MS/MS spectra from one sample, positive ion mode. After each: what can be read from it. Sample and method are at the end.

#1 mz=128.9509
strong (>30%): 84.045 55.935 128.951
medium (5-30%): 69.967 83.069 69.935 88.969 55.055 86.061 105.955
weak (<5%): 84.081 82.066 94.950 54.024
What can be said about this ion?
Reads as inorganic or metal-containing ion. Estimated probability 0.80. Eluted at 5.1 min.

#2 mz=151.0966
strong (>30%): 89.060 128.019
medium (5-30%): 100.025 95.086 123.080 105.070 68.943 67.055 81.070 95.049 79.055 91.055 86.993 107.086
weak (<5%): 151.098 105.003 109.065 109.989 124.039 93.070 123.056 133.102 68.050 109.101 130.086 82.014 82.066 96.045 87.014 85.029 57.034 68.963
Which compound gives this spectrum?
Likely Triethylene glycol, OCCOCCOCCO (C6H14O4, [M+H]+). Eluted at 5.1 min.

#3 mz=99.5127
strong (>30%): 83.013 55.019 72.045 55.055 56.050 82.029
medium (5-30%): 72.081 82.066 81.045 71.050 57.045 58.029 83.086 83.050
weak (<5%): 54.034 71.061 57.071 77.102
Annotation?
Not annotated. Eluted at 5.1 min.

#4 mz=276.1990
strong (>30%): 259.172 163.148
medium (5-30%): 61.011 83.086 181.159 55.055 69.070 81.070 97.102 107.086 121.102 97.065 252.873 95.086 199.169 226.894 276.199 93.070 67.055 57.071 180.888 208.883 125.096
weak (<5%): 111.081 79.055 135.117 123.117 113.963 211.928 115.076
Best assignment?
Losses from the precursor: NH3 to 259.172. Tentative formulas, best first: C14H30NO2S+ (score 0.86, explains 89%). The first would be C14H29NO2S as [M+H]+. If C14H30NO2S+: main product ions: 259.172 C14H27O2S+, 199.169 C12H23O2+, 181.159 C12H21O+, 163.148 C12H19+, 125.096 C8H13O+, 121.102 C9H13+, 107.086 C8H11+, 97.102 C7H13+, 97.065 C6H9O+, 95.086 C7H11+, 93.070 C7H9+, 83.086 C6H11+, 81.070 C6H9+, 69.070 C5H9+, 67.055 C5H7+, 61.011 C2H5S+, 57.071 C4H9+, 55.055 C4H7+. Eluted at 5.1 min.

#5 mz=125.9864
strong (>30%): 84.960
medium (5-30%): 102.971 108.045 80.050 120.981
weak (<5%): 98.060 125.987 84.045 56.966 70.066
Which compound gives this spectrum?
Likely calcium adduct ion: CaC3H4NO2+. Estimated probability 0.65. Eluted at 4.9 min.

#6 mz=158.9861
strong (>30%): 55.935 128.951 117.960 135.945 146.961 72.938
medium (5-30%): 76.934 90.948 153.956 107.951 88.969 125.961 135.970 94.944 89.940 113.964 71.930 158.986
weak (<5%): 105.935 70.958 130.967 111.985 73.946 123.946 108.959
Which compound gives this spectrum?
Reads as inorganic or metal-containing ion. Estimated probability 0.80. Eluted at 5.0 min.

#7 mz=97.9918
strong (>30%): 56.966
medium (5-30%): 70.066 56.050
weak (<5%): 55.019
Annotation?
Reads as inorganic or metal-containing ion. Estimated probability 0.80. Eluted at 4.9 min.

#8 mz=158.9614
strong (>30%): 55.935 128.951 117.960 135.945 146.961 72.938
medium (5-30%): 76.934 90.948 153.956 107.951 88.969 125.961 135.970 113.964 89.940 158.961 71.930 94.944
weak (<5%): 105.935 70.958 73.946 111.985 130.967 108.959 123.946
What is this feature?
Reads as inorganic or metal-containing ion. Estimated probability 0.80. Eluted at 5.0 min.

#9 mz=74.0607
strong (>30%): 74.061 [C3H8NO+ precursor] 56.050 [C3H6N+ (loss of H2O)]
medium (5-30%): 57.034 [C3H5O+ (loss of NH3)]
weak (<5%): 70.777 57.070
What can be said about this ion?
Tentative composition C3H8NO+. Estimated probability 0.89. Eluted at 5.1 min.
Possible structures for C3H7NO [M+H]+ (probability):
  2-aminoprop-2-en-1-ol, C=C(N)CO 0.15
  N-Methylacetamide, CNC(C)=O 0.11
  Propanamide, CCC(N)=O 0.09
  3-aminoprop-2-en-1-ol, NC=CCO 0.08
  Aminoacetone, CC(=O)CN 0.07
  none of these 0.50

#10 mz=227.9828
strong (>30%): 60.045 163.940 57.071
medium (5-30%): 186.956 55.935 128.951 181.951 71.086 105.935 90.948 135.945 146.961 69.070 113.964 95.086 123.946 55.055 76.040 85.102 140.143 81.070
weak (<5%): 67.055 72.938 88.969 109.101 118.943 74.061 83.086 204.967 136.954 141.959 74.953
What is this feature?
Reads as inorganic or metal-containing ion. Estimated probability 0.80. Eluted at 5.0 min.

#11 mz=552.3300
strong (>30%): 184.073 [C5H15NO4P+] 104.107 [C5H14NO+] 86.097 [C5H12N+]
medium (5-30%): 125.000 [C2H6O4P+] 60.081 [C3H10N+] 552.330 [C26H51NO9P+ precursor] 534.319 [C26H49NO8P+ (loss of H2O)]
weak (<5%): 71.074 452.242
Which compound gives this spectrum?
Tentatively the lipid LPC 18:2;O2 (C26H50NO9P, [M+H]+). Estimated probability 0.91. Eluted at 5.0 min.

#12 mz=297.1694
strong (>30%): 145.101 [C11H13+ (loss of C5H12O5)] 195.117 [C15H15+ (loss of CH10O5)] 133.065 [C9H9O+ (loss of C7H16O4)]
medium (5-30%): 279.158 131.085 [C10H11+ (loss of C6H14O5)] 209.132 251.179 95.086 [C7H11+] 57.071 [C4H9+] 119.086 [C9H11+ (loss of C7H14O5)] 181.101 [C14H13+ (loss of C2H12O5)] 105.070 [C8H9+ (loss of C8H16O5)] 71.008 232.929 236.156 279.229 107.086 [C8H11+ (loss of C8H14O5)] 282.161 169.102 [C13H13+ (loss of C3H12O5)] 183.118 [C14H15+ (loss of C2H10O5)] 67.055 [C5H7+] 93.070 [C7H9+] 133.101 [C10H13+ (loss of C6H12O5)] 125.060 [C7H9O2+ (loss of C9H16O3)] 294.737 55.055 [C4H7+] 176.938 104.036 131.026 109.065 [C7H9O+ (loss of C9H16O4)] 193.102 [C15H13+ (loss of CH12O5)] 121.100 135.081 [C9H11O+ (loss of C7H14O4)] 79.055 [C6H7+] 155.086 [C12H11+ (loss of C4H14O5)]
Identity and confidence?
Tentative composition C16H25O5+. Estimated probability 0.85. Eluted at 5.0 min.

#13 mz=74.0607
strong (>30%): 74.061 [C3H8NO+ precursor] 56.050 [C3H6N+ (loss of H2O)]
medium (5-30%): 57.034 [C3H5O+ (loss of NH3)]
Annotation?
Tentative composition C3H8NO+. Estimated probability 0.89. Eluted at 4.9 min.
Possible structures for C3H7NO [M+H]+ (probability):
  2-aminoprop-2-en-1-ol, C=C(N)CO 0.15
  N-Methylacetamide, CNC(C)=O 0.11
  Propanamide, CCC(N)=O 0.09
  3-aminoprop-2-en-1-ol, NC=CCO 0.08
  Aminoacetone, CC(=O)CN 0.07
  none of these 0.50

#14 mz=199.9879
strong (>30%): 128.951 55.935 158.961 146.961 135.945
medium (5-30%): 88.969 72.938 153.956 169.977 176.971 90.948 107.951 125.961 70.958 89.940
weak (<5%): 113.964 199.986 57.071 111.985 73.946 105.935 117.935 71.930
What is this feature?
Reads as inorganic or metal-containing ion. Estimated probability 0.80. Eluted at 5.0 min.

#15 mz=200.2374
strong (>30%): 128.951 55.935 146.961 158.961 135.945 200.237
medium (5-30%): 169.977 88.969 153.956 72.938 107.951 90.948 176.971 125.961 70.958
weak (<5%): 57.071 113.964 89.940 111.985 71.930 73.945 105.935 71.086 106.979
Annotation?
Tentative composition C13H30N+. The call may need more than this one scan. Much of the strong signal is not assigned to this ion. Eluted at 5.0 min.

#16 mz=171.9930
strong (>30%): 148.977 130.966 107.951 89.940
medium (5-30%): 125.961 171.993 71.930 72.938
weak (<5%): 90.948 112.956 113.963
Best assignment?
Reads as inorganic or metal-containing ion. Estimated probability 0.80. Eluted at 5.1 min.

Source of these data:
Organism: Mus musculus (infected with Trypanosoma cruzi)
Mass spectrometer: Q Exactive
Preparation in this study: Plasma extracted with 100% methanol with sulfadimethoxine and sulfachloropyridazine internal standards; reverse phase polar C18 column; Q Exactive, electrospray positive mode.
Health: acute Chagas disease
Method: polar C18, positive mode, Q Exactive
Extract: methanol (100%)
Material: blood plasma
Treatment: untreated
Latitude and longitude as deposited: 35.19 N, 97.44 W
Data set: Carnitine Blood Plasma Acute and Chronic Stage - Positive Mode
